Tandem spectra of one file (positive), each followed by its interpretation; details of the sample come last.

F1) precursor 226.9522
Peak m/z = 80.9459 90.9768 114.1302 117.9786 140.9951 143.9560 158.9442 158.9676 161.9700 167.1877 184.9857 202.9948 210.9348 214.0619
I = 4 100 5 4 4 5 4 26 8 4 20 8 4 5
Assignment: Likely inorganic or metal-containing ion. Retention 867 s.

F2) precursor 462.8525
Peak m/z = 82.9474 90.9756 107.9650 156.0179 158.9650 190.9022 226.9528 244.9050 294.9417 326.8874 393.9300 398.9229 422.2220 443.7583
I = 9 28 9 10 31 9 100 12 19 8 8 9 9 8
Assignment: Likely inorganic or metal-containing ion. Retention 870 s.

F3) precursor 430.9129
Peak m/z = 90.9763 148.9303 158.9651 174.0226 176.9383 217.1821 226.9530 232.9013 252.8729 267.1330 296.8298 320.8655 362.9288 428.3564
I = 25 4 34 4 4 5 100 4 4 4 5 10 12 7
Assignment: Likely inorganic or metal-containing ion. Retention 873 s.

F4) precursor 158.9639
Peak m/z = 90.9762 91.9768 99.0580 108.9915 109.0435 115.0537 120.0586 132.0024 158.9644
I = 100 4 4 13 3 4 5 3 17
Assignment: Likely inorganic or metal-containing ion. Retention 875 s.

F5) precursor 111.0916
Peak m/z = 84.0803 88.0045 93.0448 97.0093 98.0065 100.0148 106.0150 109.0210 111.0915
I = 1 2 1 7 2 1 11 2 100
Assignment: Ion formula probably C6H11N2+. Retention 876 s.

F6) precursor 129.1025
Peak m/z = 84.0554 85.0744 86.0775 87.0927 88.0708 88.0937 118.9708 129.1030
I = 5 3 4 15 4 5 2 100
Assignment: The ion is C6H13N2O+. This scan alone may not settle the call. Retention 877 s.

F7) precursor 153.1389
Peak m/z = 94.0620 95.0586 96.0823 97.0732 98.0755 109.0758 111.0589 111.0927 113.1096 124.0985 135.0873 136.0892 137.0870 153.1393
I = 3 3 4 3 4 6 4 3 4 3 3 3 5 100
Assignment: The ion is C9H17N2+. Retention 877 s.

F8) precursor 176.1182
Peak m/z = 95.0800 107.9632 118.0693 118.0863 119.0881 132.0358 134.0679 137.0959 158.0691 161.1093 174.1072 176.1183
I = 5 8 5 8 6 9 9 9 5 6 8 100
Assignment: Ion formula probably C10H14N3+. This scan alone may not settle the call. Retention 877 s.

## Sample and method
Organism: Citrus sinensis
Mass spectrometer: maXis 4G
Preparation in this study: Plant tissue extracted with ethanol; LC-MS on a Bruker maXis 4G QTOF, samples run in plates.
Strain: Hamlin
Material: Roots
Genotype: rootstock: Swingle
Hlb disease rating: 3
Title: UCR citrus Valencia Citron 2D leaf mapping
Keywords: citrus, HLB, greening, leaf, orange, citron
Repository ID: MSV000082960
